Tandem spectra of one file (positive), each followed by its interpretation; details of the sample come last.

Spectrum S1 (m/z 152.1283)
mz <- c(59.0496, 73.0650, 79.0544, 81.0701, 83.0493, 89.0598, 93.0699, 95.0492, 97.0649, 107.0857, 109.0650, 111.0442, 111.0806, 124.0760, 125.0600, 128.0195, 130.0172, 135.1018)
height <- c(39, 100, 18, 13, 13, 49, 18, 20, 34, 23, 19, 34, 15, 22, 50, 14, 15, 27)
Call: Tentatively 2-(2-Ethoxyethoxy)ethanol, CCOCCOCCO (C6H14O3, [M+NH4]+). Elutes at 0.9 min.

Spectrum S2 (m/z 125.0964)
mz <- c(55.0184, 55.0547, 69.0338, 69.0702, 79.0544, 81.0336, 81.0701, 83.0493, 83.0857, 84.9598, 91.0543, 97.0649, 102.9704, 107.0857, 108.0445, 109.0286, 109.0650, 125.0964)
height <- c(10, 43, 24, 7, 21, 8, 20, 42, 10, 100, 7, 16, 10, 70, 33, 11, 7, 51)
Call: C8H13O+; most likely C8H12O as [M+H]+. No structure assigned. Elutes at 1.0 min.
Peak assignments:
  55.0184 C3H3O+ loss of C5H10
  55.0547 C4H7+ loss of C4H6O
  69.0338 C4H5O+ loss of C4H8
  69.0702 C5H9+ loss of C3H4O
  79.0544 C6H7+ loss of C2H6O
  81.0336 C5H5O+ loss of C3H8
  81.0701 C6H9+ loss of C2H4O
  83.0493 C5H7O+ loss of C3H6
  83.0857 C6H11+ loss of C2H2O
  91.0543 C7H7+ loss of CH6O
  97.0649 C6H9O+ loss of C2H4
  107.0857 C8H11+ loss of H2O
  109.0650 C7H9O+ loss of CH4
  125.0964 C8H13O+ precursor
Candidates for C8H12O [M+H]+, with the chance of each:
  0.04 3,5-Dimethyl-2-cyclohexen-1-one, CC1=CC(=O)CC(C)C1
  0.04 3,4-dimethylcyclohex-2-en-1-one, CC1=CC(=O)CCC1C
  0.04 2,5-dimethylcyclohex-2-en-1-one, CC1=CCC(C)CC1=O
  0.88 other

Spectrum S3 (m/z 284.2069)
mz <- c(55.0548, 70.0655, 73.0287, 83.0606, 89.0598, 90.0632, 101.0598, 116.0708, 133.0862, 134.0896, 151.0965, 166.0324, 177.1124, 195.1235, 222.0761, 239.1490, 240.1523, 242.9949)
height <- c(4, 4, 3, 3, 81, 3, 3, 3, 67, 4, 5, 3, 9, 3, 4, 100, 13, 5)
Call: Tentatively 3,6,9,12,15-Pentaoxaheptadecan-1-ol, CCOCCOCCOCCOCCOCCO (C12H26O6, [M+NH4]+). Elutes at 0.9 min.
Peak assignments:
  89.0598 C4H9O2+
  133.0862 C6H13O3+
  151.0965 C6H15O4+
  239.1490 C10H23O6+ loss of C2H7N
Candidates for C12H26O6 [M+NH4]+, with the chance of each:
  0.54 3,6,9,12,15-Pentaoxaheptadecan-1-ol, CCOCCOCCOCCOCCOCCO
  0.46 other

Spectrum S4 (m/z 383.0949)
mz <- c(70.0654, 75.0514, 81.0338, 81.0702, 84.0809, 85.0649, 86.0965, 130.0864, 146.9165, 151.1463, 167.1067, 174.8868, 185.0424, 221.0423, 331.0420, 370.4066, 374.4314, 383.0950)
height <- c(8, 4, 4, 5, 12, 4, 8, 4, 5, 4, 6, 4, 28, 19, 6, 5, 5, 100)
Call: Precursor loses C6H10O5 to 221.0423. Fragments with one fitting formula: 130.0864 C6H12NO2+, 86.0965 C5H12N+, 85.0649 C5H9O+, 84.0809 C5H10N+, 81.0702 C6H9+, 81.0338 C5H5O+, 70.0654 C4H8N+. Possible markers: 86.0965 (leucine or isoleucine immonium), 84.0809 (lysine or pipecolate immonium), 70.0654 (proline immonium). Elutes at 0.9 min.

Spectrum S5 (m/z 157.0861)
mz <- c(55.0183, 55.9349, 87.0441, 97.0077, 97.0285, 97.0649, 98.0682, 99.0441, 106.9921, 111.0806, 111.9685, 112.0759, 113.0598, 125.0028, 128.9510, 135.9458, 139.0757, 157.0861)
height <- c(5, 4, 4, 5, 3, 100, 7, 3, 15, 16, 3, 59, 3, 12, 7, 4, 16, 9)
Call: C8H13O3+; most likely C8H12O3 as [M+H]+. No structure assigned. Elutes at 0.8 min.
Peak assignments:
  55.0183 C3H3O+
  87.0441 C4H7O2+ loss of C4H6O
  97.0649 C6H9O+ loss of C2H4O2
  111.0806 C7H11O+ loss of CH2O2
  139.0757 C8H11O2+ loss of H2O
  157.0861 C8H13O3+ precursor
Candidates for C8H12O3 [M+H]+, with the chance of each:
  0.13 6-(2-oxopropyl)oxan-2-one, CC(=O)CC1CCCC(=O)O1
  0.08 5-butanoyloxolan-2-one, CCCC(=O)C1CCC(=O)O1
  0.04 3-(3-oxobutyl)oxolan-2-one, CC(=O)CCC1CCOC1=O
  0.75 other

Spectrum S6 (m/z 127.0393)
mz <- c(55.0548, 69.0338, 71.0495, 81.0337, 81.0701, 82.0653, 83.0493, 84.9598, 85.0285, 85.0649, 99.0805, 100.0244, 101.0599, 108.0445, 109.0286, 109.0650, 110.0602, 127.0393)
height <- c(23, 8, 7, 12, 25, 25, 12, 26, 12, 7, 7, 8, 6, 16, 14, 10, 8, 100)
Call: Best ion formula, uncertain: C6H7O3+. A better scan would help confirm this. Elutes at 0.8 min.

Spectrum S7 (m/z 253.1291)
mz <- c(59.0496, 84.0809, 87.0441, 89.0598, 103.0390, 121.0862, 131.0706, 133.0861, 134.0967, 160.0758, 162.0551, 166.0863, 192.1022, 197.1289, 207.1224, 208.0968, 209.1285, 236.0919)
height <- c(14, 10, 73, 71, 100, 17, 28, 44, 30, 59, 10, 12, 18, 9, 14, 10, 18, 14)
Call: Precursor loses C5H8O4 to 121.0862. Fragments with one fitting formula: 133.0861 C6H13O3+, 131.0706 C6H11O3+, 121.0862 C5H13O3+, 103.0390 C4H7O3+, 89.0598 C4H9O2+, 87.0441 C4H7O2+, 84.0809 C5H10N+, 59.0496 C3H7O+. Possible markers: 133.0861 (polyethylene glycol unit), 89.0598 (polyethylene glycol unit). Formula candidates: C11H17N4O3+ (89% of fragment height). Elutes at 1.0 min.

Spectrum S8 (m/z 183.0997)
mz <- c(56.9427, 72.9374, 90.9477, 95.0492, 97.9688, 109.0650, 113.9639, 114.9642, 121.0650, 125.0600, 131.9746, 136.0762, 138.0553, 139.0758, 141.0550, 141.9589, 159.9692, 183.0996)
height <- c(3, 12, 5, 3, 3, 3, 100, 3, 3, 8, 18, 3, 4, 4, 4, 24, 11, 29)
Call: Likely inorganic or metal-containing ion. Elutes at 0.9 min.

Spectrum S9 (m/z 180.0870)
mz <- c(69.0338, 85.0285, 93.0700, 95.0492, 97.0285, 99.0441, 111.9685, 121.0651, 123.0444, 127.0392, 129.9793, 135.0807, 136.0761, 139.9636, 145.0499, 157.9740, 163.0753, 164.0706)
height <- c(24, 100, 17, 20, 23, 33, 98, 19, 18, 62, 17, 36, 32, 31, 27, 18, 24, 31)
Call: C6H14NO5+; most likely C6H10O5 as [M+NH4]+. No structure assigned. Elutes at 0.9 min.

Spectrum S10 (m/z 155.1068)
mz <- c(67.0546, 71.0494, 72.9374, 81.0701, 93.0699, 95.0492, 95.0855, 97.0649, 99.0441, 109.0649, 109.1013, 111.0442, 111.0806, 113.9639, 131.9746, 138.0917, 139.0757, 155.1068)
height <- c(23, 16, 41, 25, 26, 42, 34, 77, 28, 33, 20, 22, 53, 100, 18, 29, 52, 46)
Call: C9H15O2+; most likely C9H14O2 as [M+H]+. No structure assigned. Elutes at 1.0 min.
Peak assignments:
  67.0546 C5H7+ loss of C4H8O2
  71.0494 C4H7O+ loss of C5H8O
  81.0701 C6H9+ loss of C3H6O2
  93.0699 C7H9+ loss of C2H6O2
  95.0492 C6H7O+ loss of C3H8O
  95.0855 C7H11+ loss of C2H4O2
  97.0649 C6H9O+ loss of C3H6O
  99.0441 C5H7O2+ loss of C4H8
  109.0649 C7H9O+ loss of C2H6O
  109.1013 C8H13+ loss of CH2O2
  111.0442 C6H7O2+ loss of C3H8
  111.0806 C7H11O+ loss of C2H4O
  139.0757 C8H11O2+ loss of CH4
  155.1068 C9H15O2+ precursor
Candidates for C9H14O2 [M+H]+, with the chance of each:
  0.06 4-methyloct-3-ene-2,7-dione, CC(=O)C=C(C)CCC(C)=O
  0.06 3-methyloct-3-ene-2,7-dione, CC(=O)CCC=C(C)C(C)=O
  0.88 other

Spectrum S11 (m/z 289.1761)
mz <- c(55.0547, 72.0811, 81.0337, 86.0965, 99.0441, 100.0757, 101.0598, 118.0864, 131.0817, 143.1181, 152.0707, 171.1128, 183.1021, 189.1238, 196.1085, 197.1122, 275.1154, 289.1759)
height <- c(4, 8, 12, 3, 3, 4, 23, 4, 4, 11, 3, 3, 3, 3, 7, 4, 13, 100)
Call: C13H25N2O5+; most likely C13H24N2O5 as [M+H]+. No structure assigned. Elutes at 0.9 min.
Peak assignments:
  55.0547 C4H7+
  72.0811 C4H10N+
  81.0337 C5H5O+
  86.0965 C5H12N+
  99.0441 C5H7O2+
  100.0757 C5H10NO+
  101.0598 C5H9O2+
  118.0864 C5H12NO2+
  131.0817 C5H11N2O2+
  143.1181 C7H15N2O+
  152.0707 C8H10NO2+
  171.1128 C8H15N2O2+
  183.1021 C10H15O3+
  189.1238 C8H17N2O3+
  289.1759 C13H25N2O5+ precursor

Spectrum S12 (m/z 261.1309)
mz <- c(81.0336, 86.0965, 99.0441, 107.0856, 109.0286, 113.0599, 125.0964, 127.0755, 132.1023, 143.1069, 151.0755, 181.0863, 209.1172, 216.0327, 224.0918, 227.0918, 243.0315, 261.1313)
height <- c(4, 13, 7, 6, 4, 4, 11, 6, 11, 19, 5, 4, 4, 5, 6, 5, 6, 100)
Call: Fragments with one fitting formula: 132.1023 C6H14NO2+, 125.0964 C8H13O+, 107.0856 C8H11+, 86.0965 C5H12N+, 81.0336 C5H5O+. Possible markers: 86.0965 (leucine or isoleucine immonium). Elutes at 1.0 min.

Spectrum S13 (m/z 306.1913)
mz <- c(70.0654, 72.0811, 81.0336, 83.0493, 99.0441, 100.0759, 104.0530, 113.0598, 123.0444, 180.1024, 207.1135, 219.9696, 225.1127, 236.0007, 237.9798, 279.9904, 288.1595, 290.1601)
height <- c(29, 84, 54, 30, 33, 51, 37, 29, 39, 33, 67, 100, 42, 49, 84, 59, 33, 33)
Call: Best ion formula, uncertain: C14H28NO6+. Elutes at 0.9 min.
Peak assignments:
  70.0654 C4H8N+
  72.0811 C4H10N+
  81.0336 C5H5O+
  83.0493 C5H7O+
  99.0441 C5H7O2+
  100.0759 C5H10NO+
  113.0598 C6H9O2+
  123.0444 C7H7O2+
  225.1127 C12H17O4+ loss of C2H11NO2
  290.1601 C13H24NO6+ loss of CH4

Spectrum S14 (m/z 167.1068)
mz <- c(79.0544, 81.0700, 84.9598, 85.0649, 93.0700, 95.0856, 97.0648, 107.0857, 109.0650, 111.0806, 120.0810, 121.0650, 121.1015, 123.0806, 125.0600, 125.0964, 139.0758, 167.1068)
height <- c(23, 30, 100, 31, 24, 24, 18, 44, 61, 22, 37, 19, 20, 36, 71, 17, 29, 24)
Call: Precursor loses C2H4 to 139.0758, C3H6 to 125.0600, CH2O2 to 121.1015, C2H4O2 to 107.0857. Fragments with one fitting formula: 139.0758 C8H11O2+, 125.0964 C8H13O+, 125.0600 C7H9O2+, 123.0806 C8H11O+, 121.1015 C9H13+, 121.0650 C8H9O+, 120.0810 C8H10N+, 111.0806 C7H11O+, 109.0650 C7H9O+, 107.0857 C8H11+, 97.0648 C6H9O+, 95.0856 C7H11+, 93.0700 C7H9+, 85.0649 C5H9O+, 81.0700 C6H9+, 79.0544 C6H7+. Possible markers: 120.0810 (phenylalanine immonium). Elutes at 1.0 min.

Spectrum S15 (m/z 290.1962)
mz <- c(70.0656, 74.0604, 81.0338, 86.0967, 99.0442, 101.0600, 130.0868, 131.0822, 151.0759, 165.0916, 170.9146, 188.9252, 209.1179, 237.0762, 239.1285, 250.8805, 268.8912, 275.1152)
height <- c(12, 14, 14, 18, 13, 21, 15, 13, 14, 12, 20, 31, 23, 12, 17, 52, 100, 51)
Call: Best ion formula, uncertain: C14H28NO5+. A better scan would help confirm this. Elutes at 1.0 min.

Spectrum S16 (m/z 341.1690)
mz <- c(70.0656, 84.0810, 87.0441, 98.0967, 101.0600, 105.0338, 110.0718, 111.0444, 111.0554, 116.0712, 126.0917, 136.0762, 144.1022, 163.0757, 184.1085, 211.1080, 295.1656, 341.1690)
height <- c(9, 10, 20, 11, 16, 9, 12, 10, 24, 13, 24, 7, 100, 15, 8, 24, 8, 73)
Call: Fragments with one fitting formula: 144.1022 C7H14NO2+, 136.0762 C8H10NO+, 126.0917 C7H12NO+, 116.0712 C5H10NO2+, 111.0554 C5H7N2O+, 111.0444 C6H7O2+, 110.0718 C5H8N3+, 101.0600 C5H9O2+, 98.0967 C6H12N+, 87.0441 C4H7O2+, 84.0810 C5H10N+, 70.0656 C4H8N+. Elutes at 0.8 min.

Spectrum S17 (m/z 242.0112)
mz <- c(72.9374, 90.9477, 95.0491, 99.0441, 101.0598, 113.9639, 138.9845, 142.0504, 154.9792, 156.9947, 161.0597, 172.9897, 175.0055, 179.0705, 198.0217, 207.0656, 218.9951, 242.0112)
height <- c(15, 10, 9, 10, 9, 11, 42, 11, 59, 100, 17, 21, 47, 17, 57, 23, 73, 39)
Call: Reads as iron adduct ion (FeC8H12NO4+). Elutes at 0.8 min.

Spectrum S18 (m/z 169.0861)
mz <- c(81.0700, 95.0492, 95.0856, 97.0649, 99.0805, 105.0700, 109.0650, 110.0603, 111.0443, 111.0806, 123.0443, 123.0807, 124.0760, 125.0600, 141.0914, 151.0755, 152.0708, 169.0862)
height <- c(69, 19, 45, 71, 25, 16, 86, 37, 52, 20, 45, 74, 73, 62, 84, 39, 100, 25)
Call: C9H13O3+; most likely C9H12O3 as [M+H]+. No structure assigned. Elutes at 0.9 min.
Peak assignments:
  81.0700 C6H9+ loss of C3H4O3
  95.0492 C6H7O+ loss of C3H6O2
  95.0856 C7H11+ loss of C2H2O3
  97.0649 C6H9O+ loss of C3H4O2
  99.0805 C6H11O+ loss of C3H2O2
  105.0700 C8H9+ loss of CH2O2 + H2O
  109.0650 C7H9O+ loss of C2H4O2
  111.0443 C6H7O2+ loss of C3H6O
  111.0806 C7H11O+ loss of C2H2O2
  123.0443 C7H7O2+ loss of C2H6O
  123.0807 C8H11O+ loss of CH2O2
  125.0600 C7H9O2+ loss of C2H4O
  141.0914 C8H13O2+ loss of CO
  151.0755 C9H11O2+ loss of H2O
  169.0862 C9H13O3+ precursor

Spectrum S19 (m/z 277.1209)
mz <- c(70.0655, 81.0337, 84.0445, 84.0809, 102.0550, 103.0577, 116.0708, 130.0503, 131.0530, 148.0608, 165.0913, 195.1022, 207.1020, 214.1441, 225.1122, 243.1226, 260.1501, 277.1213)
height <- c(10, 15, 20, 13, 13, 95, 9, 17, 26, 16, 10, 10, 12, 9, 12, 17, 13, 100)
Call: Formula candidates: C11H21N2O4S+ (81% of fragment height). Top candidate: [M+H]+ of C11H20N2O4S. Under C11H21N2O4S+: assigned ions: 214.1441 C11H20NO3+, 195.1022 C11H15O3+, 165.0913 C10H13O2+, 148.0608 C5H10NO4+, 131.0530 C6H11OS+, 130.0503 C5H8NO3+, 116.0708 C5H10NO2+, 103.0577 C5H11S+, 102.0550 C4H8NO2+, 84.0809 C5H10N+, 84.0445 C4H6NO+, 81.0337 C5H5O+, 70.0655 C4H8N+. Elutes at 0.9 min.

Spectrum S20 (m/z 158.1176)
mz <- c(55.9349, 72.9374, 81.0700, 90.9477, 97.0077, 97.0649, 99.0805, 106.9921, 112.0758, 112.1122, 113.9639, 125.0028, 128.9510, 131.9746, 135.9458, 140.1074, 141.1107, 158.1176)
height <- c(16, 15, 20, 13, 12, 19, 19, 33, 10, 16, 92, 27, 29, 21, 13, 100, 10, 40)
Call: The ion is C8H16NO2+. Some main peaks are unassigned, so the spectrum may be mixed. Elutes at 1.0 min.

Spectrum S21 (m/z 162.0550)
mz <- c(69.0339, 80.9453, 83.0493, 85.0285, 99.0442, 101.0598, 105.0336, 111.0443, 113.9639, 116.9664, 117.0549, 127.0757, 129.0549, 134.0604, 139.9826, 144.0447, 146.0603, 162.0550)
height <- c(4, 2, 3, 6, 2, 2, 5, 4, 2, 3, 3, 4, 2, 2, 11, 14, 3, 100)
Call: Precursor loses H2O to 144.0447, CO to 134.0604. Fragments with one fitting formula: 83.0493 C5H7O+, 69.0339 C4H5O+. Elutes at 0.9 min.

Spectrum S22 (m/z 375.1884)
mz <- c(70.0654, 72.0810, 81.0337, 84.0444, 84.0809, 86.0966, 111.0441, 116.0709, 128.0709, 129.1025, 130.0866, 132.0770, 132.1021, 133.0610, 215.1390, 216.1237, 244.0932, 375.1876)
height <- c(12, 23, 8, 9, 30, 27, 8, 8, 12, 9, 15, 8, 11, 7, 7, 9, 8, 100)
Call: C15H27N4O7+; most likely C15H26N4O7 as [M+H]+. No structure assigned. A better scan would help confirm this. Elutes at 0.8 min.
Peak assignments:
  70.0654 C4H8N+
  72.0810 C4H10N+
  81.0337 C5H5O+
  84.0444 C4H6NO+
  84.0809 C5H10N+
  86.0966 C5H12N+
  111.0441 C6H7O2+
  116.0709 C5H10NO2+
  128.0709 C6H10NO2+
  129.1025 C6H13N2O+
  130.0866 C6H12NO2+
  132.0770 C4H10N3O2+
  132.1021 C6H14NO2+
  133.0610 C4H9N2O3+
  215.1390 C10H19N2O3+
  216.1237 C10H18NO4+
  244.0932 C9H14N3O5+
  375.1876 C15H27N4O7+ precursor

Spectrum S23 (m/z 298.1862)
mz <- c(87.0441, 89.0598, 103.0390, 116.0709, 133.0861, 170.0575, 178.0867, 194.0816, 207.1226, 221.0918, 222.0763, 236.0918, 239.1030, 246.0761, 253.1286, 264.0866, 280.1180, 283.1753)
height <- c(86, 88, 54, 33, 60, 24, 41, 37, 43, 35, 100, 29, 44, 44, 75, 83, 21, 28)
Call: The ion is C12H28NO7+. A better scan would help confirm this. Elutes at 1.0 min.
Peak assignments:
  87.0441 C4H7O2+
  89.0598 C4H9O2+
  103.0390 C4H7O3+
  133.0861 C6H13O3+
  207.1226 C9H19O5+ loss of C3H9NO2
  253.1286 C10H21O7+ loss of C2H7N

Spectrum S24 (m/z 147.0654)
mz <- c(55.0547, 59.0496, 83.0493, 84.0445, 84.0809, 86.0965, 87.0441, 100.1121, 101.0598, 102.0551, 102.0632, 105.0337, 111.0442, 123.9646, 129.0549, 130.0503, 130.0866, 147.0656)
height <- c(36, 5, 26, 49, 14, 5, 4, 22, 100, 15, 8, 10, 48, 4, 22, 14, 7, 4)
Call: Precursor loses H2O to 129.0549, 2 H2O to 111.0442, CH2O2 to 101.0598, CH2O2 + H2O to 83.0493. Fragments with one fitting formula: 129.0549 C6H9O3+, 102.0551 C4H8NO2+, 101.0598 C5H9O2+, 84.0809 C5H10N+, 84.0445 C4H6NO+, 83.0493 C5H7O+, 59.0496 C3H7O+, 55.0547 C4H7+. Possible markers: 84.0445 (glutamate or glutamine fragment). Elutes at 0.8 min.

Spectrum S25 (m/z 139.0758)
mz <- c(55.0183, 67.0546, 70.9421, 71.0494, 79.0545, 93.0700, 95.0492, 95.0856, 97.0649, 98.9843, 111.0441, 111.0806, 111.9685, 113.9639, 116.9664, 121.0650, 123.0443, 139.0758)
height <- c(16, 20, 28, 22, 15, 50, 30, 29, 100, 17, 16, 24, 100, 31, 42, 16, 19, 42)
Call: Best ion formula, uncertain: C8H11O2+. A better scan would help confirm this. Elutes at 1.0 min.
Peak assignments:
  55.0183 C3H3O+ loss of C5H8O
  67.0546 C5H7+ loss of C3H4O2
  71.0494 C4H7O+ loss of C4H4O
  79.0545 C6H7+ loss of C2H4O2
  93.0700 C7H9+ loss of CH2O2
  95.0492 C6H7O+ loss of C2H4O
  95.0856 C7H11+ loss of CO2
  97.0649 C6H9O+ loss of C2H2O
  111.0441 C6H7O2+ loss of C2H4
  111.0806 C7H11O+ loss of CO
  121.0650 C8H9O+ loss of H2O
  123.0443 C7H7O2+ loss of CH4
  139.0758 C8H11O2+ precursor

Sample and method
Source: Homo sapiens
Acquired on: Q Exactive
Study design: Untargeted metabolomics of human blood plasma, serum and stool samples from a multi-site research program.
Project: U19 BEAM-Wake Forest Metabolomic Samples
Tags: Serum, Plasma, Fecal
